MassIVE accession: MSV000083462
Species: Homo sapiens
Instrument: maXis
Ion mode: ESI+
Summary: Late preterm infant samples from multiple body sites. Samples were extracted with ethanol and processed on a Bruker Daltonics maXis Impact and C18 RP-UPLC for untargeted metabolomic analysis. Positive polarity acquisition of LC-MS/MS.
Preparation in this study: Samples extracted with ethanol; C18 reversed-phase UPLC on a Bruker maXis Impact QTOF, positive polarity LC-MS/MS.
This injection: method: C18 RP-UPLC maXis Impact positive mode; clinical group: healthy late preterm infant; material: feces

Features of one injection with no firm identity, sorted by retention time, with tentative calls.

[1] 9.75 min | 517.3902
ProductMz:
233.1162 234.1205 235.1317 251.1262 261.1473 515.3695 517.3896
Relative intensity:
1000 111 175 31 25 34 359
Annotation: Ion formula probably C30H54NaO5+. Another ion of the same compound would help confirm this.

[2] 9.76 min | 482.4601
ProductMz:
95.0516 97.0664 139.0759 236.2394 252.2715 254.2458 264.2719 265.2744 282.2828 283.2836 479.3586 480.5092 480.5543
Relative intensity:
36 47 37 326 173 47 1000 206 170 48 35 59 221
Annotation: Likely the lipid Cer 30:1;O2 (C30H59NO3, [M+H]+).

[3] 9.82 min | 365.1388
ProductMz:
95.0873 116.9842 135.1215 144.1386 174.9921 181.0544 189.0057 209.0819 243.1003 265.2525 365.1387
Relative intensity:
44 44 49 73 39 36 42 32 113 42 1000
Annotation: Ion formula probably C20H22NaO5+. This scan alone may not settle the call.

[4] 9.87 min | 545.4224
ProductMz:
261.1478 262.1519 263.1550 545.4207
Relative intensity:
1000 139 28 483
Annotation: C32H58NaO5+; most likely C32H58O5 as [M+Na]+. No structure assigned.
Ranked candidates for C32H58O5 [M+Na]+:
  CCCCCCCCCCCCCCCCCC(=O)OC1CCC(C)C23OC(C)C(CC(O)C12C)C3O (in silico): 4%
  CCCCCCCCCCCCCCCCCC(=O)OC1CCC(O)C2CC(=O)OC(C)CCCCC12 (in silico): 3%
  CCCCCCCCCCCCCCCCCOC1OC2OC3(C)CCC4C(C)CCC(C1C)C24OO3 (in silico): 3%
  not listed: 90%

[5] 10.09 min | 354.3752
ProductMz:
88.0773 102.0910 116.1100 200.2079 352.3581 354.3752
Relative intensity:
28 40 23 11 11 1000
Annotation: C23H48NO+; most likely C23H47NO as [M+H]+. No structure assigned. This scan alone may not settle the call.

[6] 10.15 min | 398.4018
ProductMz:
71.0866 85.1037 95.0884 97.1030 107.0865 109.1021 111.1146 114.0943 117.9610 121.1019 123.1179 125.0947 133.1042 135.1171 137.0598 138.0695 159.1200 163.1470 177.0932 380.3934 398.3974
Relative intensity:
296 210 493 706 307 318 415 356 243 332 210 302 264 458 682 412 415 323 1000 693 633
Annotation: Mass differences fit H2O to 380.3934. Ion formula C25H52NO2+; adduct and structure open. This scan alone may not settle the call.

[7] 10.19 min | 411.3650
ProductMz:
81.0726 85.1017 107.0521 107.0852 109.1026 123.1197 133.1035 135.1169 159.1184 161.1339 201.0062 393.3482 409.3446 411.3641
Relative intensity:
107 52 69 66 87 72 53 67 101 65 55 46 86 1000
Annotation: Ion formula probably C29H47O+. This scan alone may not settle the call.
Ranked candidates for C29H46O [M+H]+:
  Stigmasta-3,5-dien-7-one, CCC(CCC(C)C1CCC2C3C(=O)C=C4C=CCCC4(C)C3CCC12C)C(C)C: 29%
  CCC(CCC(C)C1CCC2C3=CC=C4CC(O)C=CC4(C)C3CCC21C)C(C)C: 9%
  CCC(CCC(C)C1CCC2C3CC(=O)C4=CC=CCC4(C)C3CCC12C)C(C)C: 3%
  C=C1CCC(O)CC1=CC=C1CCCC2(C)C1CCC2C(C)C=CC(CC)C(C)C: 3%
  not listed: 56%

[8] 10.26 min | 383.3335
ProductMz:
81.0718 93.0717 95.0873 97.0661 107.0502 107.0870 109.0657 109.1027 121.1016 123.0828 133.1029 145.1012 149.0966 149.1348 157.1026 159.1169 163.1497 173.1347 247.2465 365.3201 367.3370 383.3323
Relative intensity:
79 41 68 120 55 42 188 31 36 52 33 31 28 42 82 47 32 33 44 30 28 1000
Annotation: [M+H]+ of C27H42O; best candidate, uncertain: Cholest-4,6-Dien-3-One, CC(C)CCCC(C)C1CCC2C3C=CC4=CC(=O)CCC4(C)C3CCC12C.
Ranked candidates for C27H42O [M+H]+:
  Cholest-4,6-Dien-3-One, CC(C)CCCC(C)C1CCC2C3C=CC4=CC(=O)CCC4(C)C3CCC12C: 62%
  not listed: 38%

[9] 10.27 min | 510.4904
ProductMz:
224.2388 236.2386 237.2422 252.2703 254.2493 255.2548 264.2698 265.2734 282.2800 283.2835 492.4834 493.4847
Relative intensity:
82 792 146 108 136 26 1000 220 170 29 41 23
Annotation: Tentatively the lipid Cer 32:1;O2 (C32H63NO3, [M+H]+).

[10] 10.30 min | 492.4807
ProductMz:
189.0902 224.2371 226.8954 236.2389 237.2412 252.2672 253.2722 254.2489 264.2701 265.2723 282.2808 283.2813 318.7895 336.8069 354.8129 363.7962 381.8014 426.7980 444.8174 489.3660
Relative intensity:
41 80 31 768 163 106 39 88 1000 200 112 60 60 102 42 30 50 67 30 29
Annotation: Tentatively the lipid Cer 32:1;O2 (C32H63NO3, [M+H-H2O]+).

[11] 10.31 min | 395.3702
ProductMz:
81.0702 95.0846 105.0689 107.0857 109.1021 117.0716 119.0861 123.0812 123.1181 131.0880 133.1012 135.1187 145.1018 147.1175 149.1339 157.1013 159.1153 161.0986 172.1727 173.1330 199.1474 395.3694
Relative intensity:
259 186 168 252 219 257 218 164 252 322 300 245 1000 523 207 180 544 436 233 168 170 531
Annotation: C29H47+; most likely C29H50O2 as [M+H-2H2O]+. No structure assigned. This scan alone may not settle the call.

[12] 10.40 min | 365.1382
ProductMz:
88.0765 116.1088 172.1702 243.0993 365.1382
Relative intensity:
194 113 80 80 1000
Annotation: Ion formula probably C20H22NaO5+. This scan alone may not settle the call.

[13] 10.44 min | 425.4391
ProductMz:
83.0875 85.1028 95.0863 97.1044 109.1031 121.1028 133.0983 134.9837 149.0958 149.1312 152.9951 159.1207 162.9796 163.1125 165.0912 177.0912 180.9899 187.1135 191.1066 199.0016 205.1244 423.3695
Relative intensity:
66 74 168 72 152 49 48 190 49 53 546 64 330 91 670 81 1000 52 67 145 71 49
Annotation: C28H57O2+; most likely C28H56O2 as [M+H]+. No structure assigned. Much of the strong signal is not assigned to this ion.

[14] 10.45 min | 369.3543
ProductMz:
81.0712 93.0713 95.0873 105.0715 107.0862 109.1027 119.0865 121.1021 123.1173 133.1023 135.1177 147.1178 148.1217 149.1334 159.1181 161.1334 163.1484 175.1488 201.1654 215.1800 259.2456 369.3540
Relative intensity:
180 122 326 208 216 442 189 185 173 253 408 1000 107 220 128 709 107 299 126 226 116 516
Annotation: C27H45+; most likely C27H48O2 as [M+H-2H2O]+. No structure assigned. Likely class: Steroids and steroid derivatives. This scan alone may not settle the call.
Ranked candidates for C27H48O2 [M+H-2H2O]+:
  5-beta-cholestan-3-beta,6-beta-diol, CC(C)CCCC(C)C1CCC2C3CC(O)C4CC(O)CCC4(C)C3CCC12C: 10%
  CC(C)CCCC(C)C1CCC2C3CCC4CC(O)CC(O)C4(C)C3CCC12C: 5%
  5beta-cholestane-3alpha,7alpha-diol, CC(C)CCCC(C)C1CCC2C3C(O)CC4CC(O)CCC4(C)C3CCC12C: 4%
  5alpha-Hydroxycholesterol, CC(C)CCCC(C)C1CCC2C3CCC4(O)CC(O)CCC4(C)C3CCC12C: 4%
  not listed: 77%

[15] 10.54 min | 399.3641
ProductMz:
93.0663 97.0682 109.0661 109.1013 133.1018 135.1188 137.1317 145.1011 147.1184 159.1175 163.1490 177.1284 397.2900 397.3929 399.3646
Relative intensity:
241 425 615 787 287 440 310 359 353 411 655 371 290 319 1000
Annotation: Ion formula probably C28H47O+.
Ranked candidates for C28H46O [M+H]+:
  24-Methylenecholesterol, C=C(CCC(C)C1CCC2C3CC=C4CC(O)CCC4(C)C3CCC12C)C(C)C: 14%
  CC(C)CCCC(C)C1CCC2C3C(C)CC4=CC(=O)CCC4(C)C3CCC12C: 8%
  CCC(C)CCCC(C)C1CCC2C3CCC4=CC(=O)CCC4(C)C3CCC12C: 6%
  CC(CCC1CC1(C)C)C1CCC2C3CC=C4CC(O)CCC4(C)C3CCC12C: 5%
  C=C1CC(O)CC2=CCC3C(CCC4(C)C(C(C)CCCC(C)C)CCC34)C12C: 4%
  not listed: 63%

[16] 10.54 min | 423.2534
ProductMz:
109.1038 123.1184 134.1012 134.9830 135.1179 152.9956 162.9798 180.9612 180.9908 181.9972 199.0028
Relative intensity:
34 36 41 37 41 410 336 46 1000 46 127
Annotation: C20H40O7P+; most likely C20H39O7P as [M+H]+. No structure assigned. This scan alone may not settle the call.
Ranked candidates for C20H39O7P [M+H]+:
  dibutyl 2-dibutoxyphosphorylbutanedioate, CCCCOC(=O)CC(C(=O)OCCCC)P(=O)(OCCCC)OCCCC: 26%
  (1,4-dioctoxy-1,4-dioxobutan-2-yl)phosphonic acid, CCCCCCCCOC(=O)CC(C(=O)OCCCCCCCC)P(=O)(O)O: 10%
  not listed: 64%

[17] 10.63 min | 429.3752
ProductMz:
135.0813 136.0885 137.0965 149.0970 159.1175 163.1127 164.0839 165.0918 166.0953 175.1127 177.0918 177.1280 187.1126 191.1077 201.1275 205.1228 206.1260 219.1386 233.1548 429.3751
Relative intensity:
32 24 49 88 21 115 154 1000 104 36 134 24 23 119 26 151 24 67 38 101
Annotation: C29H49O2+; most likely C29H48O2 as [M+H]+. No structure assigned.
Ranked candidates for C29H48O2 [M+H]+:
  C=C(C)CCCC(C)CCCC(C)CCCC1(C)CCc2c(C)c(O)c(C)c(C)c2O1: 30%
  C=C(C)C(CCC(C)CCCC(C)C)CCC1(C)CCc2c(C)c(O)c(C)c(C)c2O1: 3%
  not listed: 67%

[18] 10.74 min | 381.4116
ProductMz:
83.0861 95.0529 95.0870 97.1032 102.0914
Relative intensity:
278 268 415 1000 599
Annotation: Ion formula probably C26H53O+. This scan alone may not settle the call.

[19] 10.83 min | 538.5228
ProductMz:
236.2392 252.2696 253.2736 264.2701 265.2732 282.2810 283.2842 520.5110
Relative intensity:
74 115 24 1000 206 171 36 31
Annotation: Tentatively the lipid Cer 34:1;O2 (C34H67NO3, [M+H]+). This scan alone may not settle the call.

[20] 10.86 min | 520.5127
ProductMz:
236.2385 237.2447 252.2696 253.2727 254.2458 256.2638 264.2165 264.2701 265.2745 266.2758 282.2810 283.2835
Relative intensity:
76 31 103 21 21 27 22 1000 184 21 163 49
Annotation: Likely the lipid Cer 34:1;O2 (C34H67NO3, [M+H-H2O]+).

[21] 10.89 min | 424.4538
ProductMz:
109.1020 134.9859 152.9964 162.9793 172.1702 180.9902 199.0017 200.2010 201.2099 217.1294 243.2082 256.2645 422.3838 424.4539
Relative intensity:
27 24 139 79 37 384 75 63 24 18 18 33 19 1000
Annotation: Ion formula C28H58NO+; adduct and structure open. This scan alone may not settle the call.

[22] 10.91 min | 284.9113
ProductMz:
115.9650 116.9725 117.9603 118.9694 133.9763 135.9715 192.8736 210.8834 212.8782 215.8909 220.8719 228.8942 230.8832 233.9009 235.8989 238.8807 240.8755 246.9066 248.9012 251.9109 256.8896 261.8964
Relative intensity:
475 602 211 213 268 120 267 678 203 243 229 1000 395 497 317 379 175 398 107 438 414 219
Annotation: Likely inorganic or metal-containing ion.
